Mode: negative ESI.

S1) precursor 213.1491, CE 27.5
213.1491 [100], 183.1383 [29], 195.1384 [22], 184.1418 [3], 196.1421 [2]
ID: Ion C12H21O3-, likely [M-H]- of C12H22O3; structure open.
Fragment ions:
  213.1491 precursor
  195.1384 C12H19O2- (loss of H2O)
  183.1383 C11H19O2- (loss of CH2O)

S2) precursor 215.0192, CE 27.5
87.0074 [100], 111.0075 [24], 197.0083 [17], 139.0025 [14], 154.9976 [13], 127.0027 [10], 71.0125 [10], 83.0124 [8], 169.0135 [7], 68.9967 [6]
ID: Neutral losses: H2O to 197.0083, C2H4O2 to 154.9976. No confident formula. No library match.

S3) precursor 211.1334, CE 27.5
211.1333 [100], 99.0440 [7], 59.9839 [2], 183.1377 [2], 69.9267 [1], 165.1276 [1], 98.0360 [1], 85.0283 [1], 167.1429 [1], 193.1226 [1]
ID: Ion formula probably C12H19O3-.

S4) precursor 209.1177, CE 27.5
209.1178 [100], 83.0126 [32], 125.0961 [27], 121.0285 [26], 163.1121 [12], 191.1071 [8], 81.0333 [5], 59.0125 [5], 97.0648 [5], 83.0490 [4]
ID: Ion formula probably C12H17O3-. The call may need more than this one scan.

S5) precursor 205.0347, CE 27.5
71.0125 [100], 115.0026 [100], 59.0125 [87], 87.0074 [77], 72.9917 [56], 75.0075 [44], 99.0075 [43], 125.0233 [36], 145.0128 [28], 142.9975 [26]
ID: Ion formula probably C7H9O7-. The call may need more than this one scan.

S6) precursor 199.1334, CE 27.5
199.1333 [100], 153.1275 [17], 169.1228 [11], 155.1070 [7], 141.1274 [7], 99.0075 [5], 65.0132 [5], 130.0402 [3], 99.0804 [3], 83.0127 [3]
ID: Neutral losses: CH2O to 169.1228, CH2O2 to 153.1275. No confident formula. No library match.

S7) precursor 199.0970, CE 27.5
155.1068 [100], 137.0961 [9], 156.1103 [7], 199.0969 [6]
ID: Ion formula probably C10H15O4-. The call may need more than this one scan.
Fragment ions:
  199.0969 precursor
  155.1068 C9H15O2- (loss of CO2)

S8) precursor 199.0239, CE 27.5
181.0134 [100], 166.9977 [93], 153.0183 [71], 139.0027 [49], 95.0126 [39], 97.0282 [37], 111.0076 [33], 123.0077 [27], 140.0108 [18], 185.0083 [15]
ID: Composition C8H7O6-; not identified further.

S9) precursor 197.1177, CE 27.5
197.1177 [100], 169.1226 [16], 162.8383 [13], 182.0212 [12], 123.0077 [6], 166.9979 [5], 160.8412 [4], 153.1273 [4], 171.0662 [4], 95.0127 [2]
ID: Ion formula probably C11H17O3-. The call may need more than this one scan.

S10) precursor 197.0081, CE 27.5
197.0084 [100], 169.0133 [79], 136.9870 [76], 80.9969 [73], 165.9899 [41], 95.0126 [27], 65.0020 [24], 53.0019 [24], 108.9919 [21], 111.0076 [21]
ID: Neutral losses: CO to 169.0133, C2H4O2 to 136.9870, C3H2O3 to 111.0076. No confident formula. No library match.

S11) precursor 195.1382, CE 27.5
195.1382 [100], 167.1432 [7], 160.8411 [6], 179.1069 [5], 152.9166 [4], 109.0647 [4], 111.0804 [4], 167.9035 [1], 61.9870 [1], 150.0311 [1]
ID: Neutral losses: CO to 167.1432. No confident formula. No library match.

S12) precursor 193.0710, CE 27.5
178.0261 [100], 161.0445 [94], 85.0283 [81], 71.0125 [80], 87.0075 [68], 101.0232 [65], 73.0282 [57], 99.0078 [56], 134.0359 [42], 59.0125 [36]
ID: Neutral losses: CH4O to 161.0445. No confident formula. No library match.

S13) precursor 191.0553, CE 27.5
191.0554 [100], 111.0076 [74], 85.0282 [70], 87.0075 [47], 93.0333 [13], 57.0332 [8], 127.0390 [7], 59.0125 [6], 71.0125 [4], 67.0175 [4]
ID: Ion formula probably C7H11O6-. The call may need more than this one scan.

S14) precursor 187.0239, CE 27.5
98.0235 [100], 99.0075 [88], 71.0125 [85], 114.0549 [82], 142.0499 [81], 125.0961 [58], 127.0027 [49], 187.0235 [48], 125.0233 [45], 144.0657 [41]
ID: Neutral losses: C2H4O2 to 127.0027. No confident formula. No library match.

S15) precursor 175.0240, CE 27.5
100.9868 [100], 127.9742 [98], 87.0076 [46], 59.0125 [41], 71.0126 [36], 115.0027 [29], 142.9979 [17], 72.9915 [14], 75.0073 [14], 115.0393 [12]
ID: Ion formula probably C6H7O6-. The call may need more than this one scan.

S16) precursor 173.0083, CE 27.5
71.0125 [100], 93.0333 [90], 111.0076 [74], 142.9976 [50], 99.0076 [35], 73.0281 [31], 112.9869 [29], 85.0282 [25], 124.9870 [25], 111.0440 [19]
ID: Composition C6H5O6-; not identified further.

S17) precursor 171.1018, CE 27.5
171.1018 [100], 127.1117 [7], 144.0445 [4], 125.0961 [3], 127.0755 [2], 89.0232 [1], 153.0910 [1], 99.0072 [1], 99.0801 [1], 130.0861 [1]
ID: Neutral losses: H2O to 153.0910, CO2 to 127.1117, CH2O2 to 125.0961. No confident formula. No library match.

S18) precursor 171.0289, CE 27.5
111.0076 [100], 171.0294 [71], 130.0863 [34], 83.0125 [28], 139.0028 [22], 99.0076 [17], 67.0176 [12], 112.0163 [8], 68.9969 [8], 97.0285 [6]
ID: Neutral losses: CH4O to 139.0028, C2H4O2 to 111.0076. No confident formula. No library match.

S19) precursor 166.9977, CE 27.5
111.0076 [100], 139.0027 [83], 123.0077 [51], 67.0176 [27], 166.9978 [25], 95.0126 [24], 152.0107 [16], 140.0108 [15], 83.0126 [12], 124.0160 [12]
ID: Neutral losses: CO to 139.0027, CO2 to 123.0077. No confident formula. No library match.

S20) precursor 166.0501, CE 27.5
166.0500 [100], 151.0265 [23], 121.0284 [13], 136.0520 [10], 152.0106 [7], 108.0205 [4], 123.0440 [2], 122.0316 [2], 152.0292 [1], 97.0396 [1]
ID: Neutral losses: HNCO to 123.0440, CH3NO to 121.0284. By mass alone: 108.0205 C4H2N3O-. No confident formula. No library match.

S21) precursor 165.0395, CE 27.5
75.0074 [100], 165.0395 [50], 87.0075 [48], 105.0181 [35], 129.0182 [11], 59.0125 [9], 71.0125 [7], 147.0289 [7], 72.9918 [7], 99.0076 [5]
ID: Neutral losses: 2 H2O to 129.0182, C2H4O2 to 105.0181. No confident formula. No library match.

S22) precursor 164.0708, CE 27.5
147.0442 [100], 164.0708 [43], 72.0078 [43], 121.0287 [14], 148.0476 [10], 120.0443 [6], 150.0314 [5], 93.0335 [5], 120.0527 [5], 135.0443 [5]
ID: Neutral losses: NH3 to 147.0442. No confident formula. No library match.

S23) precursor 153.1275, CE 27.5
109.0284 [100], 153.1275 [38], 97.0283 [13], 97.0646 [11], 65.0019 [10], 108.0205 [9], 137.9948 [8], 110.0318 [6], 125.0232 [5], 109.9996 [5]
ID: Neutral losses: C4H8 to 97.0646. No confident formula. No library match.

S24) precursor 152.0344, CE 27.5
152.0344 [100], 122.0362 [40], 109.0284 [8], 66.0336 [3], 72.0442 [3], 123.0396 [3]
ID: Neutral losses: HNCO to 109.0284. By mass alone: 122.0362 C5H4N3O-. No confident formula. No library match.

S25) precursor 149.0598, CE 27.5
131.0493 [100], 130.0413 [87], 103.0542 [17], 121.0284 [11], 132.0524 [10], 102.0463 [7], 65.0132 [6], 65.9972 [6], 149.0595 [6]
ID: Neutral losses: H2O to 131.0493, C2H4 to 121.0284, CH2O2 to 103.0542. No confident formula. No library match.

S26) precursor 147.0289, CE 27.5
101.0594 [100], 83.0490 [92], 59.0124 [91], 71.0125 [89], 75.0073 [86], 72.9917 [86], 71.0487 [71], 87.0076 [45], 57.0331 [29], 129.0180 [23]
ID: Neutral losses: H2O to 129.0180, C2H4O2 to 87.0076. No confident formula. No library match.

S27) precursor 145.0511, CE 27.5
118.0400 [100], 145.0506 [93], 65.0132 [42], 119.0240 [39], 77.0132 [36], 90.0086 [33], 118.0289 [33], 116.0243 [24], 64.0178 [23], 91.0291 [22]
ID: Neutral losses: HCN to 118.0400. No confident formula. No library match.

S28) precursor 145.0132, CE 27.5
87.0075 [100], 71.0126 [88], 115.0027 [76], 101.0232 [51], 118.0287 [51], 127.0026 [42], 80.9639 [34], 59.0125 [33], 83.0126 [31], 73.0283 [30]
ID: Neutral losses: H2O to 127.0026, CH2O to 115.0027, CO2 to 101.0232, C2H2O3 to 71.0126. No confident formula. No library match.

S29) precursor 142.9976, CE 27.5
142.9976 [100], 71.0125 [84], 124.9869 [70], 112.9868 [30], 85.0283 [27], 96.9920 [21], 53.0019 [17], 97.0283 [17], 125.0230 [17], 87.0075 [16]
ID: Neutral losses: H2O to 124.9869, CH2O to 112.9868, CH2O2 to 96.9920. No confident formula. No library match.

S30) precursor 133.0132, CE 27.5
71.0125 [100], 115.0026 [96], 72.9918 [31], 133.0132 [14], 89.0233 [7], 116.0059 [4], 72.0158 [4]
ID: Neutral losses: H2O to 115.0026, C2H4O2 to 72.9918. No confident formula. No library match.

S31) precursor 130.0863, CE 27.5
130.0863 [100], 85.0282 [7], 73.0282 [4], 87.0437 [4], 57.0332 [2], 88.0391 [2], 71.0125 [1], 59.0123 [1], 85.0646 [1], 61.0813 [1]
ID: Neutral losses: C3H6 to 88.0391, CH3NO to 85.0646, C2H7N to 85.0282, C3H9N to 71.0125. No confident formula. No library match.

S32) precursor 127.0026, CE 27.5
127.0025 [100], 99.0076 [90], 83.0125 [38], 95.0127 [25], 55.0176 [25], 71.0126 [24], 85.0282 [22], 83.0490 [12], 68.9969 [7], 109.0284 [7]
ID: Neutral losses: CO to 99.0076, CO2 to 83.0125. No confident formula. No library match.

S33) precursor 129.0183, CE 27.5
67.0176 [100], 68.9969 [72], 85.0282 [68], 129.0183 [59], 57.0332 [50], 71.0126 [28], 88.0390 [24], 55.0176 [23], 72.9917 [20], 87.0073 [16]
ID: Neutral losses: C2H2O to 87.0073, CO2 to 85.0282, C2H4O2 to 68.9969, C2H2O3 to 55.0176. No confident formula. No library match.

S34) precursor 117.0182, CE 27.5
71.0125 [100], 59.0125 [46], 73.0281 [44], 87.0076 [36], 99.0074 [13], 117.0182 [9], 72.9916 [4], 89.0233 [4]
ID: Neutral losses: H2O to 99.0074, CH2O to 87.0076, CO2 to 73.0281, CH2O2 to 71.0125. No confident formula. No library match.
